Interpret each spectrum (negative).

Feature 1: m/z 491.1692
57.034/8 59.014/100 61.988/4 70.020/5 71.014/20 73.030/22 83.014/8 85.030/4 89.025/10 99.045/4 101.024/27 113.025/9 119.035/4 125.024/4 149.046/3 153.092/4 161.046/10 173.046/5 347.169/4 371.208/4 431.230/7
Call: Best ion formula, uncertain: C22H32ClO10-. Confidence 0.51. CE 27.5.

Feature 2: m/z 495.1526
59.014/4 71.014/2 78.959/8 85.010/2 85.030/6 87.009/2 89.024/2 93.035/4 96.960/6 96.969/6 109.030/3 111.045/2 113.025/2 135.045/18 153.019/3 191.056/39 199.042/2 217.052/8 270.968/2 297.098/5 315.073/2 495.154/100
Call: Small ions: 113.025 C5H5O3-, 111.045 C6H7O2-, 109.030 C6H5O2-, 93.035 C6H5O-, 89.024 C3H5O3-, 85.030 C4H5O2-, 71.014 C3H3O2-, 59.014 C2H3O2-. No confident formula. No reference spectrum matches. CE 27.5.

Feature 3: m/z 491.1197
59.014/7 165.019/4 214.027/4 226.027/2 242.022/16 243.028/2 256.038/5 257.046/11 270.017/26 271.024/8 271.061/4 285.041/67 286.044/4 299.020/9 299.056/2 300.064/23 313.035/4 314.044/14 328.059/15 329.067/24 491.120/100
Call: Neutral losses: C6H10O5 to 329.067. Tentatively Betuletrin, COc1cc2oc(-c3ccc(O)cc3)c(OC3OC(CO)C(O)C(O)C3O)c(=O)c2c(O)c1OC or a related isomer (C23H24O12, [M-H]-). Confidence 0.51. CE 27.5.

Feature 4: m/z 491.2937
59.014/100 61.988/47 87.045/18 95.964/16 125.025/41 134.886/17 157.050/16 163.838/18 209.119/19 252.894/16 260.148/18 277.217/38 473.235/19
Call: Small ions: 125.025 C6H5O3-, 87.045 C4H7O2-, 59.014 C2H3O2-. No confident formula. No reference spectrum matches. CE 27.5.

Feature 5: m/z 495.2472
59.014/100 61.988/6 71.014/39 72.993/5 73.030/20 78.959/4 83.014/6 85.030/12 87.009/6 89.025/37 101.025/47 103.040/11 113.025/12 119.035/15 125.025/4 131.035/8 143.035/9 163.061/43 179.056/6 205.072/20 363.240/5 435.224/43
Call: Small ions: 163.061 C6H11O5-, 119.035 C4H7O4-, 101.025 C4H5O3-, 89.025 C3H5O3-, 85.030 C4H5O2-, 73.030 C3H5O2-, 71.014 C3H3O2-, 59.014 C2H3O2-. Possible markers: 89.025 (lactate). No confident formula. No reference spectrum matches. CE 27.5.

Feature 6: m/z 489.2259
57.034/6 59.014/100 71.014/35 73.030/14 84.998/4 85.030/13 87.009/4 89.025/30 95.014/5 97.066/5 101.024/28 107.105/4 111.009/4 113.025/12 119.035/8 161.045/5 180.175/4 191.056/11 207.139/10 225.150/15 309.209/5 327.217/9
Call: Small ions: 119.035 C4H7O4-, 113.025 C5H5O3-, 101.024 C4H5O3-, 89.025 C3H5O3-, 85.030 C4H5O2-, 73.030 C3H5O2-, 71.014 C3H3O2-, 59.014 C2H3O2-. Possible markers: 89.025 (lactate). No confident formula. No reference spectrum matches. CE 27.5.

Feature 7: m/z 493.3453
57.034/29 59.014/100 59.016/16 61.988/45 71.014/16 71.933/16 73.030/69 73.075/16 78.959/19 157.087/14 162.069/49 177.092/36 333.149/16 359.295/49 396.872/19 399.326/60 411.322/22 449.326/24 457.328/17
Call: Small ions: 157.087 C8H13O3-, 73.030 C3H5O2-, 71.014 C3H3O2-, 59.014 C2H3O2-, 57.034 C3H5O-. No confident formula. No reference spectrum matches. CE 27.5.

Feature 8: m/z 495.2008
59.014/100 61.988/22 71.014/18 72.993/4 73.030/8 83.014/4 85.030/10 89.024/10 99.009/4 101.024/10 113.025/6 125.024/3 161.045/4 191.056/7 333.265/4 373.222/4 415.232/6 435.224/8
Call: Small ions: 113.025 C5H5O3-, 101.024 C4H5O3-, 89.024 C3H5O3-, 85.030 C4H5O2-, 73.030 C3H5O2-, 71.014 C3H3O2-, 59.014 C2H3O2-. No confident formula. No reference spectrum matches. CE 27.5.

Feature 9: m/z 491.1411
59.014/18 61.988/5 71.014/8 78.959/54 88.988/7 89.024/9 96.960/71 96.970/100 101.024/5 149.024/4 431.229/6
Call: Small ions: 89.024 C3H5O3-, 71.014 C3H3O2-, 59.014 C2H3O2-. No confident formula. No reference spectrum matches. CE 27.5.

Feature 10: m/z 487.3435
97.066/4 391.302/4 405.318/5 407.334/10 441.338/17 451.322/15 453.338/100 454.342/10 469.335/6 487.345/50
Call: Neutral losses: 2 H2O to 451.322, CH2O2 to 441.338. The ion is C30H47O5-. CE 27.5.

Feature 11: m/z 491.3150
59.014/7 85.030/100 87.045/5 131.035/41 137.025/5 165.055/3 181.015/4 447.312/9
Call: Small ions: 131.035 C5H7O4-, 87.045 C4H7O2-, 85.030 C4H5O2-, 59.014 C2H3O2-. Formula candidates: C25H48O7P- (76% of fragment height). Top candidate: [M-H]- of C25H49O7P. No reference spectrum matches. CE 27.5.

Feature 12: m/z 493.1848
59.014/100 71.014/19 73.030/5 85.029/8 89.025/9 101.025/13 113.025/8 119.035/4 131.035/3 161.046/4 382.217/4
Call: Best ion formula, uncertain: C22H34ClO10-. Confidence 0.66. CE 27.5.
Possible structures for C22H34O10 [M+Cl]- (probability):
- CC1=CC(=O)CC(C)(C)C1CCC(C)OC1OC(COC(=O)CC(=O)O)C(O)C(O)C1O: 18%
- other: 82%

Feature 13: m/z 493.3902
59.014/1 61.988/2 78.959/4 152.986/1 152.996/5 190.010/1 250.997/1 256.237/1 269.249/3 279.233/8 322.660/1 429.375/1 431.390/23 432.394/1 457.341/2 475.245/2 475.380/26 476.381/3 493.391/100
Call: Neutral losses: H2O to 475.380. Best ion formula, uncertain: C30H53O5-. Confidence 0.85. CE 27.5.

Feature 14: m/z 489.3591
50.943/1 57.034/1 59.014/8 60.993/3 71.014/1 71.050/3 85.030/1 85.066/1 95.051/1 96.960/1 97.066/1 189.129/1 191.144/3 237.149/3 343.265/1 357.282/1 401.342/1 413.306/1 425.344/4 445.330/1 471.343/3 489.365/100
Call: Neutral losses: CH2O2 + H2O to 425.344. Small ions: 97.066 C6H9O-, 85.066 C5H9O-, 85.030 C4H5O2-, 71.050 C4H7O-, 71.014 C3H3O2-, 59.014 C2H3O2-, 57.034 C3H5O-. No confident formula. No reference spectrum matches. CE 27.5.

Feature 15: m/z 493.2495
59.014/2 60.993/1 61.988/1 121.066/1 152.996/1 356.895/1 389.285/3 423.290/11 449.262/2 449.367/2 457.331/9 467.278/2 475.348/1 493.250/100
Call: Small ions: 121.066 C8H9O-, 59.014 C2H3O2-. No confident formula. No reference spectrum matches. CE 27.5.

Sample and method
Organism listed for the study: Ilex latifolia
Mass spectrometer: Q Exactive
Data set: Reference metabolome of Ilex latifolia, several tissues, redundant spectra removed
